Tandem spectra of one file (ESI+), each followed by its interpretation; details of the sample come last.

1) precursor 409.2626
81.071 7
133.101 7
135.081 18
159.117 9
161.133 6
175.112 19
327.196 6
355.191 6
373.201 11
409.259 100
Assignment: By mass alone: 161.133 C12H17+, 159.117 C12H15+, 135.081 C9H11O+, 133.101 C10H13+, 81.071 C6H9+. Eluted at 7.9 min.

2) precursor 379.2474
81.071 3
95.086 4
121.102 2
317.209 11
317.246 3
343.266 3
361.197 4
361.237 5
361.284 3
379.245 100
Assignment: Tentative composition C20H36NaO5+. This ion alone may not settle the call. Estimated probability 0.67. Eluted at 8.0 min.
Assigned peaks: 81.071 C6H9+ | 95.086 C7H11+ | 121.102 C9H13+ | 317.209 C18H30NaO3+ loss of C2H6O2 | 317.246 C19H34NaO2+ loss of CH2O3 | 361.237 C20H34NaO4+ loss of H2O | 379.245 C20H36NaO5+ precursor

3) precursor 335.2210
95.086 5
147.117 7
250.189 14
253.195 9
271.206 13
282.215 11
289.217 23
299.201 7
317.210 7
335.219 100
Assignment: Neutral losses: H2O to 317.210, 2 H2O to 299.201, CH2O2 to 289.217, CH2O2 + H2O to 271.206. By mass alone: 147.117 C11H15+, 95.086 C7H11+. Eluted at 7.7 min.

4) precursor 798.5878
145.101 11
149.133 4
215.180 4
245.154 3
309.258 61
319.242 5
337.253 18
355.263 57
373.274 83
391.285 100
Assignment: Likely 12-Ketolithocholic acid, CC(CCC(=O)O)C1CCC2C3CCC4CC(O)CCC4(C)C3CC(=O)C12C or a close isomer (C24H38O4, [2M+NH4]+). This ion alone may not settle the call. Estimated probability 0.77. Eluted at 8.1 min.
Assigned peaks: 145.101 C11H13+ | 149.133 C11H17+ | 215.180 C16H23+ | 309.258 C23H33+ | 319.242 C24H31+ | 337.253 C24H33O+ | 355.263 C24H35O2+ | 373.274 C24H37O3+ | 391.285 C24H39O4+

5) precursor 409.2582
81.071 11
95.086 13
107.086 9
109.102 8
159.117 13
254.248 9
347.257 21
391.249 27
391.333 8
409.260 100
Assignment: Neutral losses: H2O to 391.249. By mass alone: 159.117 C12H15+, 109.102 C8H13+, 107.086 C8H11+, 95.086 C7H11+, 81.071 C6H9+. Eluted at 7.6 min.

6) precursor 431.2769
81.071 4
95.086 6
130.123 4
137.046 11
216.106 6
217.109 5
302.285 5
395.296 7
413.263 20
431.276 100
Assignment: By mass alone: 137.046 C5H5N4O+, 130.123 C7H16NO+, 95.086 C7H11+, 81.071 C6H9+. Eluted at 7.7 min.

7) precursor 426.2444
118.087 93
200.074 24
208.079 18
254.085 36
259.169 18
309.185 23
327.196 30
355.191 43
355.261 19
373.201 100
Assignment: By mass alone: 118.087 C5H12NO2+. Eluted at 7.7 min.

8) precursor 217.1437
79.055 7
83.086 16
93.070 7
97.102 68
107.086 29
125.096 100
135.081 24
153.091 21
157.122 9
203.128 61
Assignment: Likely Dimethyl azelate, COC(=O)CCCCCCCC(=O)OC (C11H20O4, [M+H]+). Likely class: Fatty Acyls. Estimated probability 0.71. Eluted at 7.6 min.
Assigned peaks: 79.055 C6H7+ | 83.086 C6H11+ | 93.070 C7H9+ | 97.102 C7H13+ | 107.086 C8H11+ | 125.096 C8H13O+ loss of C3H8O3 | 135.081 C9H11O+ loss of C2H10O3 | 153.091 C9H13O2+ loss of C2H8O2 | 157.122 C9H17O2+ from *CCCCCCCC(=O)OC | 203.128 C10H19O4+ loss of CH2
Chance of each structure for C11H20O4 [M+H]+: 0.71 Dimethyl azelate, COC(=O)CCCCCCCC(=O)OC | 0.04 10-Methoxy-10-oxodecanoic acid, COC(=O)CCCCCCCCC(=O)O | 0.25 none of these

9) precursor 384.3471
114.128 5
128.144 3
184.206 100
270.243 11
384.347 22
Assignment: Tentative composition C23H46NO3+. Estimated probability 0.59. Eluted at 7.9 min.
Assigned peaks: 114.128 C7H16N+ | 184.206 C12H26N+ | 270.243 C16H32NO2+ | 384.347 C23H46NO3+ precursor

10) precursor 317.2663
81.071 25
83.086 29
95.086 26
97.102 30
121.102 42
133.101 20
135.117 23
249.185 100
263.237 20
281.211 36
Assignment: By mass alone: 97.102 C7H13+, 95.086 C7H11+, 83.086 C6H11+, 81.071 C6H9+. Eluted at 7.7 min.

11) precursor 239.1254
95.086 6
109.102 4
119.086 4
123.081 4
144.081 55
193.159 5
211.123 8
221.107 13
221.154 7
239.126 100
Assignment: Ion formula C11H20NaO4+; adduct and structure open. This ion alone may not settle the call. Eluted at 7.6 min.

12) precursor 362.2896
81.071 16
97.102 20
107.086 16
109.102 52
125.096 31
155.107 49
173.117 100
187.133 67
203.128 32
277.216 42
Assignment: Ion C19H40NO5+, likely [M+NH4]+ of C19H36O5; structure open. Estimated probability 0.96. Eluted at 7.6 min.
Assigned peaks: 81.071 C6H9+ | 97.102 C7H13+ | 107.086 C8H11+ | 109.102 C8H13+ | 125.096 C8H13O+ | 155.107 C9H15O2+ | 173.117 C9H17O3+ | 187.133 C10H19O3+ | 203.128 C10H19O4+ | 277.216 C18H29O2+ loss of CH11NO3

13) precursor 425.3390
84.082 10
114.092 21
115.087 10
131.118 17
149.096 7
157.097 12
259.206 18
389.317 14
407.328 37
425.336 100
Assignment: Tentative composition C24H45N2O4+. Estimated probability 0.77. Eluted at 7.6 min.
Assigned peaks: 84.082 C5H10N+ | 114.092 C6H12NO+ | 115.087 C5H11N2O+ | 131.118 C6H15N2O+ | 149.096 C10H13O+ | 157.097 C7H13N2O2+ | 389.317 C24H41N2O2+ loss of 2 H2O | 407.328 C24H43N2O3+ loss of H2O | 425.336 C24H45N2O4+ precursor

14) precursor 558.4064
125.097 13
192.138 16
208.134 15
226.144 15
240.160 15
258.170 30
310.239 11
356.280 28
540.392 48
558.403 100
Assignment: By mass alone: 125.097 C8H13O+. Eluted at 7.9 min.

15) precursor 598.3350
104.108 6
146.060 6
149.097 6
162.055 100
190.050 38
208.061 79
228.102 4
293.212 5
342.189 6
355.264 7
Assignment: Formula candidates: C27H53NO11P+ (94% of fragment height); C32H49NNaO8+ (94% of fragment height). Top candidate: [M+H]+ of C27H52NO11P. Assuming C27H53NO11P+: peaks explained: 355.264 C24H35O2+, 293.212 C18H29O3+, 208.061 C10H10NO4+, 190.050 C10H8NO3+, 162.055 C9H8NO2+, 149.097 C10H13O+, 146.060 C9H8NO+, 104.108 C5H14NO+. Eluted at 7.9 min.

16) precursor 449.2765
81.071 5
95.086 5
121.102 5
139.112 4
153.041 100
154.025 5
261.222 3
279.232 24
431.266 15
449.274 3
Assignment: Formula candidates: C23H37N4O5+ (100% of fragment height). Top candidate: [M+H]+ of C23H36N4O5. Assuming C23H37N4O5+: assigned ions: 431.266 C23H35N4O4+, 279.232 C18H31O2+, 154.025 C5H4N3O3+, 153.041 C5H5N4O2+, 139.112 C9H15O+, 121.102 C9H13+, 95.086 C7H11+, 81.071 C6H9+. Neutral losses: H2O to 431.266. Eluted at 7.7 min.

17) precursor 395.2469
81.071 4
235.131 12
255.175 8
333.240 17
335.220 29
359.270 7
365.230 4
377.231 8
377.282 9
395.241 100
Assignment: Neutral losses: HCl to 359.270. By mass alone: 81.071 C6H9+. Eluted at 7.6 min.

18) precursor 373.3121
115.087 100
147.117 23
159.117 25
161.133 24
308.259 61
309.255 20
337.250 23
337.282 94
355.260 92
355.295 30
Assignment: Tentative composition C25H41O2+. Much of the strong signal is not assigned to this ion. Eluted at 7.7 min.

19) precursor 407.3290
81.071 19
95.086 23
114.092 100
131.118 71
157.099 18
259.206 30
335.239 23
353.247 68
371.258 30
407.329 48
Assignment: Tentative composition C24H43N2O3+. A better scan would help confirm this. Estimated probability 0.85. Eluted at 7.8 min.
Assigned peaks: 81.071 C6H9+ | 95.086 C7H11+ | 114.092 C6H12NO+ | 131.118 C6H15N2O+ | 259.206 C18H27O+ | 407.329 C24H43N2O3+ precursor

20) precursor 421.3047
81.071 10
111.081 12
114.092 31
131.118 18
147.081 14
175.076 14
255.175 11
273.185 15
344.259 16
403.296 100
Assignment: Ion C24H41N2O4+, likely [M+H]+ of C24H40N2O4; structure open. Estimated probability 0.81. Eluted at 7.8 min.
Assigned peaks: 81.071 C6H9+ | 111.081 C7H11O+ | 114.092 C6H12NO+ | 131.118 C6H15N2O+ | 147.081 C10H11O+ | 175.076 C11H11O2+ | 273.185 C18H25O2+ | 344.259 C22H34NO2+ loss of C2H7NO2 | 403.296 C24H39N2O3+ loss of H2O

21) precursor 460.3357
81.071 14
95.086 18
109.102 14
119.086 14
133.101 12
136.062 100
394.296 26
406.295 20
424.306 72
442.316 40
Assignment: By mass alone: 136.062 C5H6N5+, 133.101 C10H13+, 119.086 C9H11+, 109.102 C8H13+, 95.086 C7H11+, 81.071 C6H9+. Commonly read as 136.062 (protonated adenine), though other structures fit. Eluted at 8.0 min.

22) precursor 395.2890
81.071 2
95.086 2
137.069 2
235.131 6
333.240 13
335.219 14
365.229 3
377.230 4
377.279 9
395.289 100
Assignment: Ion C20H40N2NaO4+, likely [M+Na]+ of C20H40N2O4; structure open. This ion alone may not settle the call. Estimated probability 0.83. Eluted at 7.7 min.
Assigned peaks: 81.071 C6H9+ | 95.086 C7H11+ | 137.069 C5H10N2NaO+ | 235.131 C12H20NaO3+ | 333.240 C19H34NaO3+ loss of CH6N2O | 335.219 C18H32NaO4+ loss of C2H8N2 | 377.279 C20H38N2NaO3+ loss of H2O | 395.289 C20H40N2NaO4+ precursor

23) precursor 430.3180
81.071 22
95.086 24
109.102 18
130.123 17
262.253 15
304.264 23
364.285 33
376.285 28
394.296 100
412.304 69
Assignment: Tentative composition C23H44NO6+. Estimated probability 0.54. Eluted at 8.0 min.
Assigned peaks: 81.071 C6H9+ | 95.086 C7H11+ | 109.102 C8H13+ | 130.123 C7H16NO+ | 262.253 C18H32N+ | 304.264 C20H34NO+ | 364.285 C22H38NO3+ loss of CH6O3 | 376.285 C23H38NO3+ loss of 3 H2O | 394.296 C23H40NO4+ loss of 2 H2O

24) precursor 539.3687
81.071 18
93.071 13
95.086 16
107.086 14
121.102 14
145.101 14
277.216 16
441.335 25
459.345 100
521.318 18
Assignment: Formula candidates: C29H51N2O7+ (86% of fragment height). By mass alone: 145.101 C11H13+, 121.102 C9H13+, 107.086 C8H11+, 95.086 C7H11+, 93.071 C7H9+, 81.071 C6H9+. Eluted at 7.9 min.

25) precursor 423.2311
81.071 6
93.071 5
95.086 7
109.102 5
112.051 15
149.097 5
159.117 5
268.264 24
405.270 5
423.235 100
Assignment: By mass alone: 159.117 C12H15+, 149.097 C10H13O+, 112.051 C4H6N3O+, 109.102 C8H13+, 95.086 C7H11+, 93.071 C7H9+, 81.071 C6H9+. Eluted at 8.1 min.

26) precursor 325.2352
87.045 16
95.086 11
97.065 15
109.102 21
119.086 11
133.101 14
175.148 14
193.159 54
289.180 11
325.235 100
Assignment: Tentative composition C17H34NaO4+. A better scan would help confirm this. Estimated probability 0.72. Eluted at 7.9 min.
Assigned peaks: 87.045 C4H7O2+ | 95.086 C7H11+ | 97.065 C6H9O+ | 109.102 C8H13+ | 119.086 C9H11+ | 133.101 C10H13+ | 175.148 C13H19+ | 325.235 C17H34NaO4+ precursor

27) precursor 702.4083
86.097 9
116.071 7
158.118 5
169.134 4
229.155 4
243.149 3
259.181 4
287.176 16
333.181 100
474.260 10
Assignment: Ion C36H56N5O9+, likely [M+H]+ of C36H55N5O9; structure open. Likely class: Carboxylic acids and derivatives. Estimated probability 0.74. Eluted at 8.0 min.
Assigned peaks: 86.097 C5H12N+ | 116.071 C5H10NO2+ | 158.118 C8H16NO2+ | 229.155 C11H21N2O3+ | 287.176 C17H23N2O2+ | 333.181 C18H25N2O4+ | 474.260 C25H36N3O6+

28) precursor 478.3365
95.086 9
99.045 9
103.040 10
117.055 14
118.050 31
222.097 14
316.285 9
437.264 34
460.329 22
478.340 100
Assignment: Neutral losses: C6H10O5 to 316.285. By mass alone: 118.050 C4H8NO3+, 117.055 C5H9O3+, 103.040 C4H7O3+, 99.045 C5H7O2+, 95.086 C7H11+. Eluted at 7.9 min.

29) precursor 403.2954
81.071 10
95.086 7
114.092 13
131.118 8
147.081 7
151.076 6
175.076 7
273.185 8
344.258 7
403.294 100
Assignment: Tentative composition C24H39N2O3+. Estimated probability 0.52. Eluted at 7.8 min.
Assigned peaks: 81.071 C6H9+ | 95.086 C7H11+ | 114.092 C6H12NO+ | 131.118 C6H15N2O+ | 147.081 C10H11O+ | 151.076 C9H11O2+ | 175.076 C11H11O2+ | 273.185 C18H25O2+ | 344.258 C22H34NO2+ loss of C2H5NO | 403.294 C24H39N2O3+ precursor

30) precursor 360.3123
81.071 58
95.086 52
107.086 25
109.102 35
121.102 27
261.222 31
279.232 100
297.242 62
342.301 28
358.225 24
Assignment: Tentative composition C20H42NO4+. Estimated probability 0.50. Eluted at 7.9 min.
Assigned peaks: 81.071 C6H9+ | 95.086 C7H11+ | 107.086 C8H11+ | 109.102 C8H13+ | 121.102 C9H13+ | 261.222 C18H29O+ loss of C2H13NO3 | 279.232 C18H31O2+ loss of C2H11NO2 | 297.242 C18H33O3+ loss of C2H9NO | 342.301 C20H40NO3+ loss of H2O

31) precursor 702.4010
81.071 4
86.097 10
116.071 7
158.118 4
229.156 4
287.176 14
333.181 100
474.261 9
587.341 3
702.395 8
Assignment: By mass alone: 116.071 C5H10NO2+, 86.097 C5H12N+. Eluted at 8.1 min.

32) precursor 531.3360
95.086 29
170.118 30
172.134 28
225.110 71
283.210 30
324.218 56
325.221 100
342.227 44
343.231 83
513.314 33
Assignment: By mass alone: 172.134 C9H18NO2+, 170.118 C9H16NO2+, 95.086 C7H11+. Eluted at 7.7 min.

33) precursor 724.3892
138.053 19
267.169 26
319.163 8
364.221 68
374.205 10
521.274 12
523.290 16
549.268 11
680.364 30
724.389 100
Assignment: Ion C36H55N5NaO9+, likely [M+Na]+ of C36H55N5O9; structure open. This ion alone may not settle the call. Estimated probability 0.71. Eluted at 8.0 min.
Assigned peaks: 138.053 C5H9NNaO2+ | 267.169 C12H24N2NaO3+ | 549.268 C28H38N4NaO6+ | 724.389 C36H55N5NaO9+ precursor

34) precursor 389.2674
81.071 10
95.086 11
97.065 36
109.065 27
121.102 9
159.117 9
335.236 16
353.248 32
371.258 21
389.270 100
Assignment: [M+H]+ of C24H36O4; a weak lead is 12beta-Hydroxy-3-oxochol-4-en-24-oic Acid, CC(CCC(=O)O)C1CCC2C3CCC4=CC(=O)CCC4(C)C3CC(O)C12C or something close to it. Likely class: Steroids and steroid derivatives. Estimated probability 0.51. Eluted at 7.6 min.
Assigned peaks: 81.071 C6H9+ | 95.086 C7H11+ | 97.065 C6H9O+ | 109.065 C7H9O+ | 121.102 C9H13+ | 159.117 C12H15+ | 353.248 C24H33O2+ loss of 2 H2O | 371.258 C24H35O3+ loss of H2O | 389.270 C24H37O4+ precursor
Chance of each structure for C24H36O4 [M+H]+: 0.34 12beta-Hydroxy-3-oxochol-4-en-24-oic Acid, CC(CCC(=O)O)C1CCC2C3CCC4=CC(=O)CCC4(C)C3CC(O)C12C | 0.09 7alpha-hydroxy-3-oxochol-4-en-24-oate, CC(CCC(=O)O)C1CCC2C3C(O)CC4=CC(=O)CCC4(C)C3CCC12C | 0.06 CC(CCC(=O)O)C1CCC2C3CCC4=CC(=O)CCC4(C)C3(O)CCC12C | 0.06 6beta-Hydroxy-3-oxochol-4-en-24-oic Acid, CC(CCC(=O)O)C1CCC2C3CC(O)C4=CC(=O)CCC4(C)C3CCC12C | 0.45 none of these

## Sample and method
Sample origin: Mus musculus
MS platform: Q Exactive
Preparation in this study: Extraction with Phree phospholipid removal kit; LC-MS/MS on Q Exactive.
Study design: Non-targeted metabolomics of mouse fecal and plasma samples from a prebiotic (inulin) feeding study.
Extract: Phree phospholipid removal kit
Material: feces
Treatment: inulin prebiotic
Project: Plasma and Fecal Samples
Accession: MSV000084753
